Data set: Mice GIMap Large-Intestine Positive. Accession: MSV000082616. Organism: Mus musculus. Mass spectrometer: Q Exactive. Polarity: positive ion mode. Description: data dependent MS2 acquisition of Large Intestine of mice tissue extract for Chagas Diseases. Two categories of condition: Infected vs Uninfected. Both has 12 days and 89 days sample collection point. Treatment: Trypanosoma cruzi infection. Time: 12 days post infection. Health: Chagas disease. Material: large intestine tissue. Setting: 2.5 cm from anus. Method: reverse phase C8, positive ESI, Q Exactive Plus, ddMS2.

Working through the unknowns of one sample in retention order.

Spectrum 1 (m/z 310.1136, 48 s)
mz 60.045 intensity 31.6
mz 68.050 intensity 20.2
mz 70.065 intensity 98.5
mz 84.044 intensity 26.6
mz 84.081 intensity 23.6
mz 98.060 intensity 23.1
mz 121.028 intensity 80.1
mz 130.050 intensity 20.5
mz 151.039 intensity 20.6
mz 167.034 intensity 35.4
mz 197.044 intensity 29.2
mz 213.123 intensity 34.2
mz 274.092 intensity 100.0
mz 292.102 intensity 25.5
Likely N-acetylneuraminate, CC(=O)NC1C(O)CC(O)(C(=O)O)OC1C(O)C(O)CO or a close isomer (C11H19NO9, [M+H]+). Class: Organooxygen compounds. (p = 0.77).
Ranked candidates for C11H19NO9 [M+H]+: N-acetylneuraminate, CC(=O)NC1C(O)CC(O)(C(=O)O)OC1C(O)C(O)CO, p=50%; Aceneuramic acid, CC(=O)NC(C(O)CC(=O)C(=O)O)C(O)C(O)C(O)CO, p=6%; not listed, p=44%
Peak assignments: m/z 60.045 C2H6NO+; m/z 68.050 C4H6N+; m/z 70.065 C4H8N+; m/z 84.044 C4H6NO+; m/z 84.081 C5H10N+; m/z 98.060 C5H8NO+; m/z 121.028 C7H5O2+; m/z 130.050 C5H8NO3+; m/z 151.039 C8H7O3+; m/z 167.034 C8H7O4+; m/z 197.044 C9H9O5+; m/z 274.092 C11H16NO7+; m/z 292.102 C11H18NO8+

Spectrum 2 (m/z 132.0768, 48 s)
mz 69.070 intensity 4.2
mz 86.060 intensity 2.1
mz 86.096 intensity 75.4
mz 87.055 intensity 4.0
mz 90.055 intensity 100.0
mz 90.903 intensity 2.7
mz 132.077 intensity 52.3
Likely Creatine, CN(CC(=O)O)C(=N)N (C4H9N3O2, [M+H]+). Class: Carboxylic acids and derivatives. (p = 0.88).
Ranked candidates for C4H9N3O2 [M+H]+: Creatine, CN(CC(=O)O)C(=N)N, p=88%; not listed, p=12%
Peak assignments: m/z 90.055 C3H8NO2+; m/z 132.077 C4H10N3O2+ precursor

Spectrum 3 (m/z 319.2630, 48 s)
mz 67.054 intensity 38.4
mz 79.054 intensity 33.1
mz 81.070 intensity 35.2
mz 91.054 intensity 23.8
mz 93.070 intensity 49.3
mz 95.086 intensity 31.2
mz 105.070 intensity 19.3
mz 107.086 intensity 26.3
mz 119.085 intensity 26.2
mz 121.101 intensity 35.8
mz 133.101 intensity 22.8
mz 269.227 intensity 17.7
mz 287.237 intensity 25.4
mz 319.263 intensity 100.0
Mass differences fit CH4O to 287.237. Low-mass fragments fit 133.101 C10H13+, 121.101 C9H13+, 119.085 C9H11+, 107.086 C8H11+, 105.070 C8H9+, 95.086 C7H11+, 93.070 C7H9+, 91.054 C7H7+, 81.070 C6H9+, 79.054 C6H7+, 67.054 C5H7+. Often a marker: 91.054 (benzyl or tropylium); isomers are possible. No formula scored well. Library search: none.

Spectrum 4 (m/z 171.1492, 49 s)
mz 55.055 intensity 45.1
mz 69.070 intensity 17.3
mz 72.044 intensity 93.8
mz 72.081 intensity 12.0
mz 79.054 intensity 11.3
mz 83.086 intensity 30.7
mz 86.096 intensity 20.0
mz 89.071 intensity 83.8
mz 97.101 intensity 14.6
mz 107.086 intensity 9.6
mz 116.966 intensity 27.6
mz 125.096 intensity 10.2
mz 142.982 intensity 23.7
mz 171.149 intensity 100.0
[M+H]+ of C9H18N2O; best candidate, uncertain: 3-Cyclohexyl-1,1-dimethylurea, CN(C)C(=O)NC1CCCCC1. (p = 0.51).
Ranked candidates for C9H18N2O [M+H]+: 3-Cyclohexyl-1,1-dimethylurea, CN(C)C(=O)NC1CCCCC1, p=51%; [(E)-hex-2-enyl] N,N-dimethylcarbamimidate, CCCC=CCOC(=N)N(C)C, p=6%; not listed, p=43%
Peak assignments: m/z 55.055 C4H7+; m/z 69.070 C5H9+; m/z 72.044 C3H6NO+; m/z 72.081 C4H10N+; m/z 79.054 C6H7+; m/z 83.086 C6H11+; m/z 86.096 C5H12N+; m/z 89.071 C3H9N2O+; m/z 97.101 C7H13+; m/z 107.086 C8H11+; m/z 125.096 C8H13O+; m/z 171.149 C9H19N2O+ precursor

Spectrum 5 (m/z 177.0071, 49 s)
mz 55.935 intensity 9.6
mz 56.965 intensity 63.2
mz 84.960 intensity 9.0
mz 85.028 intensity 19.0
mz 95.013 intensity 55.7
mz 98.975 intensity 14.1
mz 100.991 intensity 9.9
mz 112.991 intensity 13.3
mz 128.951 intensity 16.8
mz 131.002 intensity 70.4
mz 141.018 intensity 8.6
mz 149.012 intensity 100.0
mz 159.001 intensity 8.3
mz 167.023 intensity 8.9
Probably not a sample metabolite as such: calcium adduct ion, CaC4H9O5+. (p = 0.95)

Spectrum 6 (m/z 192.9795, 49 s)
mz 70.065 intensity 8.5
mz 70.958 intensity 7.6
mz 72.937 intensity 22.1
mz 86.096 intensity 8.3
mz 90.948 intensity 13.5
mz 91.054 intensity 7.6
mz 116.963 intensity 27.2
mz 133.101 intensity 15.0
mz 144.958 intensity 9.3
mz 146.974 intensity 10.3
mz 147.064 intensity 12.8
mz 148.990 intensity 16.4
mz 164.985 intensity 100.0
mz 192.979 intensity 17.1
Probably not a sample metabolite as such: iron adduct ion, FeC4H9O5+. (p = 0.93)

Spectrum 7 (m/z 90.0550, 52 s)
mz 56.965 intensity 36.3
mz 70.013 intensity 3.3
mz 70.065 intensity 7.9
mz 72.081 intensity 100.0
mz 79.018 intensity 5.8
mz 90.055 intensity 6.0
Ion formula C3H8NO2+; adduct and structure open. Much of the strong signal is not assigned to this ion.

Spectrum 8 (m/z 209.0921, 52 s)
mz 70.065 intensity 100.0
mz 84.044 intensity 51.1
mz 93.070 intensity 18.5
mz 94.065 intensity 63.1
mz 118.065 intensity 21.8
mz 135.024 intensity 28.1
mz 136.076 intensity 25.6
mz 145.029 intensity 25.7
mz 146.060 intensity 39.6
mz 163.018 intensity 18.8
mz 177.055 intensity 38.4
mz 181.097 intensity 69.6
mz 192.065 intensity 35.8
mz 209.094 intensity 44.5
Likely Kynurenine, Nc1ccccc1C(=O)CC(N)C(=O)O (C10H12N2O3, [M+H]+). Class: Organooxygen compounds. (p = 0.83).
Ranked candidates for C10H12N2O3 [M+H]+: Kynurenine, Nc1ccccc1C(=O)CC(N)C(=O)O, p=83%; not listed, p=17%
Peak assignments: m/z 70.065 C4H8N+; m/z 84.044 C4H6NO+; m/z 93.070 C7H9+; m/z 94.065 C6H8N+ from *c1ccccc1N; m/z 118.065 C8H8N+; m/z 136.076 C8H10NO+ from *CC(=O)c1ccccc1N; m/z 145.029 C9H5O2+; m/z 146.060 C9H8NO+; m/z 181.097 C9H13N2O2+; m/z 192.065 C10H10NO3+; m/z 209.094 C10H13N2O3+ precursor

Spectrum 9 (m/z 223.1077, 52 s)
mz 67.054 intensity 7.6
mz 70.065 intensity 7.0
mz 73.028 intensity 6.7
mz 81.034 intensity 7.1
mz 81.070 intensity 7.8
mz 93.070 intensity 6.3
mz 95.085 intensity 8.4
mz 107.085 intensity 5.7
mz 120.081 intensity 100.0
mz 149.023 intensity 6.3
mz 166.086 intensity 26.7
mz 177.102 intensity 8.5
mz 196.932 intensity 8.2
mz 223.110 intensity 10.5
Likely Glycyl-phenylalanine, NCC(=O)NC(Cc1ccccc1)C(=O)O or a close isomer (C11H14N2O3, [M+H]+). Class: Carboxylic acids and derivatives. (p = 0.84).
Ranked candidates for C11H14N2O3 [M+H]+: Glycyl-phenylalanine, NCC(=O)NC(Cc1ccccc1)C(=O)O, p=84%; not listed, p=16%
Peak assignments: m/z 67.054 C5H7+; m/z 70.065 C4H8N+; m/z 73.028 C3H5O2+; m/z 81.034 C5H5O+; m/z 81.070 C6H9+; m/z 93.070 C7H9+; m/z 95.085 C7H11+; m/z 107.085 C8H11+; m/z 120.081 C8H10N+; m/z 149.023 C8H5O3+; m/z 166.086 C9H12NO2+; m/z 177.102 C10H13N2O+; m/z 223.110 C11H15N2O3+ precursor

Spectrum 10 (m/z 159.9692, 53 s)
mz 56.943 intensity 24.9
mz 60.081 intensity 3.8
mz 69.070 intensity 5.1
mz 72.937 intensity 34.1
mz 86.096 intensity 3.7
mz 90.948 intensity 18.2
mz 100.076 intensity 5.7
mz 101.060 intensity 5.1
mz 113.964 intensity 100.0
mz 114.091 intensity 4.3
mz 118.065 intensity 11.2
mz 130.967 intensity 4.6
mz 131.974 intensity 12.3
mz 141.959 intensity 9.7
Likely inorganic or metal-containing ion. (p = 0.80)

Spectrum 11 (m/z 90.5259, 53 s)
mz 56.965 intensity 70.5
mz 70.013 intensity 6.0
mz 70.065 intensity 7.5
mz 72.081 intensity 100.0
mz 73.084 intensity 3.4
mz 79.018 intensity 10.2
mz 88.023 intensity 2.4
No formula scored well. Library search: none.

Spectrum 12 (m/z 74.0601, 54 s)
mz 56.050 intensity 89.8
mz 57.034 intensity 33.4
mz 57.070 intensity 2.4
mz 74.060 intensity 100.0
Ion C3H8NO+, likely [M+H]+ of C3H7NO; structure open. (p = 0.92).
Ranked candidates for C3H7NO [M+H]+: Aminoacetone, CC(=O)CN, p=32%; not listed, p=68%
Peak assignments: m/z 56.050 C3H6N+; m/z 57.034 C3H5O+; m/z 74.060 C3H8NO+ precursor

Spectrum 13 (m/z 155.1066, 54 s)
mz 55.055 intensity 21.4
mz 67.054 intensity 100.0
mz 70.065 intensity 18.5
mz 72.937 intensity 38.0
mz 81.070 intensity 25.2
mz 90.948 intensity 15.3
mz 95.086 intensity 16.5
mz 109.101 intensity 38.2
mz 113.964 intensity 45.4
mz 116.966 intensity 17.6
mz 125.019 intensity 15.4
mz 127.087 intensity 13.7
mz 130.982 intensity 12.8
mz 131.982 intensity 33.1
Mass differences fit CH2O2 to 109.101, C2H4O2 to 95.086. Low-mass fragments fit 127.087 C6H11N2O+, 109.101 C8H13+, 95.086 C7H11+, 81.070 C6H9+, 67.054 C5H7+, 55.055 C4H7+. No formula scored well. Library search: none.

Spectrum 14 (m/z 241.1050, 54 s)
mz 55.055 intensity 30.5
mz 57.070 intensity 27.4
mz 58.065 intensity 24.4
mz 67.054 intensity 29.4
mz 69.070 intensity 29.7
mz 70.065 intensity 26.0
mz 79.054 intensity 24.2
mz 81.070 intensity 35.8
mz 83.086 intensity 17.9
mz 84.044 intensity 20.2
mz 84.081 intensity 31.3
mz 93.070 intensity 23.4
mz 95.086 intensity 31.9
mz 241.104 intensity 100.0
Low-mass fragments fit 95.086 C7H11+, 84.081 C5H10N+, 84.044 C4H6NO+, 83.086 C6H11+, 81.070 C6H9+, 79.054 C6H7+, 70.065 C4H8N+, 69.070 C5H9+, 67.054 C5H7+, 58.065 C3H8N+, 57.070 C4H9+, 55.055 C4H7+. Often a marker: 84.081 (lysine or pipecolate immonium), 84.044 (glutamate or glutamine fragment), 70.065 (proline immonium); isomers are possible. No formula scored well. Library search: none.

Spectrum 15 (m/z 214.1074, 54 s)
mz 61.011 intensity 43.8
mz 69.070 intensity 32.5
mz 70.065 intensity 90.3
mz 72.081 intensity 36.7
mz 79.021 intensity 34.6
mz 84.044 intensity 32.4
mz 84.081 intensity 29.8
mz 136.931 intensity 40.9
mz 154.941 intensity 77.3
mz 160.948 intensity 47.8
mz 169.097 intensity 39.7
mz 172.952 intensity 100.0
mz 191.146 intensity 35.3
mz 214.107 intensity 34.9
Best ion formula, uncertain: C10H16NO4+. Much of the strong signal is not assigned to this ion.
